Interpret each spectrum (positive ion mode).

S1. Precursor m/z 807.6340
> 60 %: 624.5688 [C40H75NNaO2+]
25–60 %: 748.5612 [C42H80NNaO6P+ (C3H9N lost)]
5–25 %: 146.9819 [C2H5NaO4P+]
≤ 5 %: 807.6355 [C45H89N2NaO6P+ precursor], 602.5872, 584.5767
Which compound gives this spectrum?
A weak lead: SM 40:2;O2, C45H89N2O6P, [M+Na]+. tR 22.1 min.

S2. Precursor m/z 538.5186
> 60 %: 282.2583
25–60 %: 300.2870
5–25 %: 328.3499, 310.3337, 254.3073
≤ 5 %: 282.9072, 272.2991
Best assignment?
Tentative composition C34H68NO3+. Some main peaks are unassigned, so the spectrum may be mixed. tR 22.2 min.

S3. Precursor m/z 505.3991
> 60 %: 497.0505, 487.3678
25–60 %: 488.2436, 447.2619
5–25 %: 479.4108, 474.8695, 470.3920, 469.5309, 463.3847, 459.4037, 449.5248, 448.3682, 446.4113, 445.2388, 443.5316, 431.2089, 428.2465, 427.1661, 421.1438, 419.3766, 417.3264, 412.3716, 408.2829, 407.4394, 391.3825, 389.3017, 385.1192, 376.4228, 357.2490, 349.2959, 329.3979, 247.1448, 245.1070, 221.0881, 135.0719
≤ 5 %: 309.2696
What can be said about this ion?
Tentative composition C30H53N2O4+. This scan alone may not settle the call. tR 22.3 min.

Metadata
Mass spectrometer: LTQ Velos ETD
Preparation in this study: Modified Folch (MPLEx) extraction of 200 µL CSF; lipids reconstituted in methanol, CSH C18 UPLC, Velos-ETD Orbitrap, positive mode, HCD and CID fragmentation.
Run type: pooled QC
Method: lipidomics LC-MS/MS positive mode
Data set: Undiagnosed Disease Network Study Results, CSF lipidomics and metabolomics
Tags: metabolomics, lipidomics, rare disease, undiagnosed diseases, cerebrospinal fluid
